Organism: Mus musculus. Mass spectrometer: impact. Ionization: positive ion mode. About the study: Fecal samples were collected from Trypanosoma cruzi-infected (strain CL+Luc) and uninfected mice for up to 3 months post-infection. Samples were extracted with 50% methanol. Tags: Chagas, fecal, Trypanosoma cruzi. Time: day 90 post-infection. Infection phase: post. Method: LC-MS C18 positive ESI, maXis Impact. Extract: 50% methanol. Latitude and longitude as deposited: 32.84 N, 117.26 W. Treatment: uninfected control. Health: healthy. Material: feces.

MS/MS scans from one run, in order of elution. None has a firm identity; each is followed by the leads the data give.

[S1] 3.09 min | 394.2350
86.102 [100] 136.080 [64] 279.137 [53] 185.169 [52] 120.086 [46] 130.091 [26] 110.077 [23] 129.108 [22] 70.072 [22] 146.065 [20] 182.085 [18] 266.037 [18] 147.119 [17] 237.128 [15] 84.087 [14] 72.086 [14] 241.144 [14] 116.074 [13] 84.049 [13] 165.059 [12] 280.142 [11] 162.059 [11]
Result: Best ion formula, uncertain: C20H32N3O5+. A better scan would help confirm this. Much of the strong signal is not assigned to this ion.

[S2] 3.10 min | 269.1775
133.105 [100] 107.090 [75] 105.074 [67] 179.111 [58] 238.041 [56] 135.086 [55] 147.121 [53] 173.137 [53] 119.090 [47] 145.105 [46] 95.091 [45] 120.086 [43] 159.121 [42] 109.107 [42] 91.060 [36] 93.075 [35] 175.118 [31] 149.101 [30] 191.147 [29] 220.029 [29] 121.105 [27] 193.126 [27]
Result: Best ion formula, uncertain: C15H25O4+. A better scan would help confirm this. Much of the strong signal is not assigned to this ion.

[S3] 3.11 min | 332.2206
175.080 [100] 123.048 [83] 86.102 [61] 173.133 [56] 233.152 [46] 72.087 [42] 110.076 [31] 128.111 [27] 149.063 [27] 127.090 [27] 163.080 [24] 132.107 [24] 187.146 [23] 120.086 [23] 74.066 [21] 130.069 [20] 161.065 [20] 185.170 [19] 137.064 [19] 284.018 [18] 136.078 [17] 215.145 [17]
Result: Best ion formula, uncertain: C15H30N3O5+. A better scan would help confirm this. Much of the strong signal is not assigned to this ion.

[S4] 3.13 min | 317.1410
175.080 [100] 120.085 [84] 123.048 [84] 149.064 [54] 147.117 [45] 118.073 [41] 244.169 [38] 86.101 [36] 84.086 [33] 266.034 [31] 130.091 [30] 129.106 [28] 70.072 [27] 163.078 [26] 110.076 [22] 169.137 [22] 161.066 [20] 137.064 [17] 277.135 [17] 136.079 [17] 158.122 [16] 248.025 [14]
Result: Best ion formula, uncertain: C18H21O5+. A better scan would help confirm this. Much of the strong signal is not assigned to this ion.

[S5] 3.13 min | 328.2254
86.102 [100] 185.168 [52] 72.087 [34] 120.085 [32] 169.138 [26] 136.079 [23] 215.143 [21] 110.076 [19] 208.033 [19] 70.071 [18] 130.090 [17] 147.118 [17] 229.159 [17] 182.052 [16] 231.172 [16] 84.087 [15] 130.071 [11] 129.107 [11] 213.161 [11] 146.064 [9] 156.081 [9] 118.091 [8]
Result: Composition C16H30N3O4+; not identified further. A better scan would help confirm this. Much of the strong signal is not assigned to this ion.

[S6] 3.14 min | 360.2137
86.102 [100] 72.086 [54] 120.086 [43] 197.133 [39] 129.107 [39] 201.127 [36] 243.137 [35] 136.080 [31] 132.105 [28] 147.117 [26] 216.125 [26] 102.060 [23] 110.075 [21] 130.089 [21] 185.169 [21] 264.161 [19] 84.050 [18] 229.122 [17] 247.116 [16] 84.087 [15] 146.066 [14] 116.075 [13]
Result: Composition C16H30N3O6+; not identified further. A better scan would help confirm this. Much of the strong signal is not assigned to this ion.

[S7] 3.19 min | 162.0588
116.054 [100][C5H10NS+] 162.059 [82][C6H12NO2S+ precursor] 144.048 [73][C6H10NOS+] 122.065 [30] 89.044 [29][C4H9S+] 118.069 [19][C5H12NS+] 146.064 [16] 91.059 [15][C4H11S+] 117.060 [14] 94.070 [10] 104.053 [9][C4H10NS+] 134.064 [8][C5H12NOS+] 136.078 [6] 119.053 [5][C5H11OS+] 145.053 [5] 105.050 [4] 135.072 [3] 117.034 [3] 129.050 [3] 90.046 [3] 128.051 [3] 115.048 [3]
Result: Composition C6H12NO2S+; not identified further. A better scan would help confirm this.

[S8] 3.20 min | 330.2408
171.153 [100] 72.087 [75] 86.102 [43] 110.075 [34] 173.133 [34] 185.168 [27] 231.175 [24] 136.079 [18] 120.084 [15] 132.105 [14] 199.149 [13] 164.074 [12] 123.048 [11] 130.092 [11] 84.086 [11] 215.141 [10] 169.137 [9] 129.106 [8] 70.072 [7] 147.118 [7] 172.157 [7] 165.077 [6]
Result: Best ion formula, uncertain: C16H32N3O4+. Much of the strong signal is not assigned to this ion.

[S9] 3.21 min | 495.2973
495.298 [100][C28H39N4O4+ precursor] 466.271 [29][C27H36N3O4+] 478.272 [13][C28H36N3O4+] 421.214 [12][C25H29N2O4+] 155.122 [11] 467.274 [10] 452.255 [9][C26H34N3O4+] 225.094 [8][C15H13O2+] 112.117 [8] 350.177 [6][C22H24NO3+] 129.143 [5] 479.274 [5] 100.080 [4] 253.088 [4][C16H13O3+] 422.217 [4] 453.259 [3] 271.099 [3] 229.205 [3][C11H25N4O+] 213.094 [3][C14H13O2+] 324.162 [2][C20H22NO3+] 84.086 [2] 171.153 [2]
Result: Ion C28H39N4O4+, likely [M+H]+ of C28H38N4O4; structure open.
Possible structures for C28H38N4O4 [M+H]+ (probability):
O=C1CC2NCCCNCCCCN(CCCN1)C(=O)CCc1ccc(O)c(c1)Oc1ccc2cc1 (in silico) 0.17
not listed 0.83

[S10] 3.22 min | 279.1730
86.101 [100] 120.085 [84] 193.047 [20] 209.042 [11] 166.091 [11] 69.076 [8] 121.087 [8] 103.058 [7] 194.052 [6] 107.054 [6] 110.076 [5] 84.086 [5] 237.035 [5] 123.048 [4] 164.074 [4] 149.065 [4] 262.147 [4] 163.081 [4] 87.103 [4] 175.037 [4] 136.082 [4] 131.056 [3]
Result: Best ion formula, uncertain: C15H23N2O3+. A better scan would help confirm this. Much of the strong signal is not assigned to this ion.

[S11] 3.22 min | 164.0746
122.064 [100][C4H12NOS+] 164.074 [93][C6H14NO2S+ precursor] 162.058 [65] 116.054 [62][C5H10NS+] 144.050 [53] 118.069 [40][C5H12NS+] 104.054 [32][C4H10NS+] 146.064 [31][C6H12NOS+] 94.070 [28] 91.059 [25][C4H11S+] 117.061 [21] 89.043 [18][C4H9S+] 119.052 [15][C5H11OS+] 105.049 [14] 136.080 [12][C5H14NOS+] 145.053 [8] 123.068 [6] 119.073 [6] 110.066 [6] 107.054 [5][C4H11OS+] 134.065 [5][C5H12NOS+] 128.054 [5][C6H10NS+]
Result: Best ion formula, uncertain: C6H14NO2S+. A better scan would help confirm this.

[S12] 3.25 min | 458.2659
206.121 [100][C12H16NO2+] 130.091 [97] 458.267 [79][C25H36N3O5+ precursor] 222.116 [64][C12H16NO3+] 175.111 [44][C7H15N2O3+] 136.080 [44] 86.102 [41] 248.163 [38][C10H22N3O4+] 244.132 [36][C10H18N3O4+] 173.096 [35] 187.148 [32] 197.132 [30] 215.144 [29] 129.106 [26] 147.117 [25][C11H15+] 268.169 [24][C13H22N3O3+] 185.096 [23] 205.138 [23] 120.084 [21] 294.220 [20][C16H28N3O2+] 110.075 [20] 221.131 [19][C12H17N2O2+]
Result: Ion C25H36N3O5+, likely [M+H]+ of C25H35N3O5; structure open. A better scan would help confirm this.

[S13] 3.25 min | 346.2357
187.148 [100][C9H19N2O2+] 86.102 [33] 142.127 [17] 120.085 [15] 143.123 [12] 188.149 [10] 101.076 [10] 110.076 [9] 84.086 [7] 156.080 [6] 130.090 [6] 215.143 [5][C10H19N2O3+] 169.137 [5][C9H17N2O+] 136.083 [5] 70.071 [4] 147.117 [4][C11H15+] 287.020 [4] 129.107 [4] 124.117 [4] 187.112 [3] 175.121 [3] 227.076 [3]
Result: Best ion formula, uncertain: C16H32N3O5+. A better scan would help confirm this.

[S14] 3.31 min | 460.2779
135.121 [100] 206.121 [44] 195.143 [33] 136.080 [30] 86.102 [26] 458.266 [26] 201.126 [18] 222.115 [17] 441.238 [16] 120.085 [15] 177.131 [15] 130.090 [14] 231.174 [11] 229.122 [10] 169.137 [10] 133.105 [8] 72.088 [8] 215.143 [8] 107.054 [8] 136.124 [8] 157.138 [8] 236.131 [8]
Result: Best ion formula, uncertain: C20H38N5O7+. A better scan would help confirm this. Much of the strong signal is not assigned to this ion.

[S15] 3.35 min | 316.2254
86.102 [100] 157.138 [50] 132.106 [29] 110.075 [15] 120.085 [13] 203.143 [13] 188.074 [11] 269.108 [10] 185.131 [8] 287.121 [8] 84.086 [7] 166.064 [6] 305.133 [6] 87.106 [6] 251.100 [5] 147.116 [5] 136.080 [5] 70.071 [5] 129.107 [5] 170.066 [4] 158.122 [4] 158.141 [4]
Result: Ion C15H30N3O4+, likely [M+H]+ of C15H29N3O4; structure open. Much of the strong signal is not assigned to this ion.
